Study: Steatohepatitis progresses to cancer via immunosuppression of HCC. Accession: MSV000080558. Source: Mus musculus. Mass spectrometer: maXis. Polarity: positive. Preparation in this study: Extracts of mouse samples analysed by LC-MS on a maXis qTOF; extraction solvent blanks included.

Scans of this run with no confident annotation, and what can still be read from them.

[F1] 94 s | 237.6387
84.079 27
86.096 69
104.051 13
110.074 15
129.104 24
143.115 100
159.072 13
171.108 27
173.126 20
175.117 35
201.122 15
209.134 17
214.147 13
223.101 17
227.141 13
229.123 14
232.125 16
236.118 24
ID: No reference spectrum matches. No confident formula.

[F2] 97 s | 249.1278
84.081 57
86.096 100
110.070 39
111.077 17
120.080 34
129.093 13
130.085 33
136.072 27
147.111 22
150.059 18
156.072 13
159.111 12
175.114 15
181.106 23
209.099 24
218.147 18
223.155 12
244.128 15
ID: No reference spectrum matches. No confident formula. Small ions: 86.096 C5H12N+, 84.081 C5H10N+. Commonly read as 86.096 (leucine or isoleucine immonium), 84.081 (lysine or pipecolate immonium), though other structures fit.

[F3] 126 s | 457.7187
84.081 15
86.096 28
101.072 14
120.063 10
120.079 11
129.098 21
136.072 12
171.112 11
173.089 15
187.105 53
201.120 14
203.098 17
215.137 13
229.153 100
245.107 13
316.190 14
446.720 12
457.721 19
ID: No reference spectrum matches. No confident formula. Small ions: 86.096 C5H12N+, 84.081 C5H10N+. Commonly read as 86.096 (leucine or isoleucine immonium), though other structures fit.

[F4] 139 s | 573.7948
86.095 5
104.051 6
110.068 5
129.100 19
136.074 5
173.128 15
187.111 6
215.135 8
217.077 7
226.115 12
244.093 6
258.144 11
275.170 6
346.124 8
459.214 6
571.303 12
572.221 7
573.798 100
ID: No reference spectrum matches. No confident formula. Small ions: 86.095 C5H12N+. Commonly read as 86.095 (leucine or isoleucine immonium), though other structures fit.

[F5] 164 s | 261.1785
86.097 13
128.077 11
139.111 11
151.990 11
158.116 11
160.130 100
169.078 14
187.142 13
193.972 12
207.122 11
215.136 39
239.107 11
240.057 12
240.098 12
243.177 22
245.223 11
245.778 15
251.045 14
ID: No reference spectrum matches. Candidate ion formulas, none certain: C12H25N2O4+ (score 0.16, explains 42%). Mass differences fit C2H6O to 215.136. Small ions: 86.097 C5H12N+.

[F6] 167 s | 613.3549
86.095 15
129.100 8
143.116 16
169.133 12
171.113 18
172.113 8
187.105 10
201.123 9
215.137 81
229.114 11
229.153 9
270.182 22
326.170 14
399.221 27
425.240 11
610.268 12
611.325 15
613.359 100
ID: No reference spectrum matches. No confident formula. Small ions: 169.133 C9H17N2O+, 86.095 C5H12N+. Commonly read as 86.095 (leucine or isoleucine immonium), though other structures fit.

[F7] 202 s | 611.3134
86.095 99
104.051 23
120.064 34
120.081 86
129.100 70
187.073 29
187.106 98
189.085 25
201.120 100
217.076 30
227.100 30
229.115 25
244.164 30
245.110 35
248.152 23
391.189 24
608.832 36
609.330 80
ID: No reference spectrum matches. No confident formula. Small ions: 120.064 C4H10NO3+, 86.095 C5H12N+. Commonly read as 86.095 (leucine or isoleucine immonium), though other structures fit.

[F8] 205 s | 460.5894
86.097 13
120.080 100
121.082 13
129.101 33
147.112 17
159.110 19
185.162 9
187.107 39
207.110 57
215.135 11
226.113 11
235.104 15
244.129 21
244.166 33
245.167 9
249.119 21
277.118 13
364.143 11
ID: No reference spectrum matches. No confident formula. Small ions: 86.097 C5H12N+.

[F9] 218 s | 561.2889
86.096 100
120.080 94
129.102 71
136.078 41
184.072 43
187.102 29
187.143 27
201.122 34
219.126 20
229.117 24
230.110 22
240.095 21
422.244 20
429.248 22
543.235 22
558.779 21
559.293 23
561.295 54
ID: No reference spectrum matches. No confident formula. Mass differences fit C5H8O4 to 429.248. Small ions: 120.080 C8H10N+, 86.096 C5H12N+. Commonly read as 120.080 (phenylalanine immonium), though other structures fit.

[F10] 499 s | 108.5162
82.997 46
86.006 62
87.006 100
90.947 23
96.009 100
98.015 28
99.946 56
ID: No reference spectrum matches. No confident formula.

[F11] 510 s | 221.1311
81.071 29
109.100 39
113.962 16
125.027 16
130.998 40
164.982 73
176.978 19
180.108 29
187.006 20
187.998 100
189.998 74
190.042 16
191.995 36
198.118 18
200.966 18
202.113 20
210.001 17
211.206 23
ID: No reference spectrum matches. No confident formula. Small ions: 81.071 C6H9+.

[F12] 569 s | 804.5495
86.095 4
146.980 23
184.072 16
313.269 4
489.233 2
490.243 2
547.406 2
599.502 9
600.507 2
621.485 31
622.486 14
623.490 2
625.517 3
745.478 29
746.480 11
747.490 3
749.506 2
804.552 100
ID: Tentatively the lipid PC 36:4 (C44H80NO8P, [M+Na]+). Estimated probability 0.59.
Peaks: m/z 86.095 C5H12N+; m/z 146.980 C2H5NaO4P+; m/z 313.269 C19H37O3+; m/z 489.233 C25H39NaO6P+; m/z 745.478 C41H71NaO8P+ (loss of C3H9N); m/z 747.490 C41H73NaO8P+ (loss of C3H7N); m/z 804.552 C44H80NNaO8P+ precursor

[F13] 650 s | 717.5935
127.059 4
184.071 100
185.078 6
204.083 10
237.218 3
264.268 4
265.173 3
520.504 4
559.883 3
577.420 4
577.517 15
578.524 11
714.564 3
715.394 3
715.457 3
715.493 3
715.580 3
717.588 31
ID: C40H82N2O6P+; most likely C40H81N2O6P as [M+H]+. No structure assigned. A better scan would help confirm this. Estimated probability 0.78.
Peaks: m/z 184.071 C5H15NO4P+; m/z 264.268 C18H34N+; m/z 520.504 C34H66NO2+; m/z 578.524 C33H73NO4P+; m/z 717.588 C40H82N2O6P+ precursor

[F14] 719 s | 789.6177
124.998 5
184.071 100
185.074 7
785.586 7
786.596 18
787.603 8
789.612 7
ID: Likely the lipid PC 36:1 (C44H86NO8P, [M+H]+). What was isolated is the M+1 isotope of that ion. Estimated probability 0.78.

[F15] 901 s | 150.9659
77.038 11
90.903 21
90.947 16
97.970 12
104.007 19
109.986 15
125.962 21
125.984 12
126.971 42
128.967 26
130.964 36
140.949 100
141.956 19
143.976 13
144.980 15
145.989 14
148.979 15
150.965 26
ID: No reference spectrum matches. No confident formula.
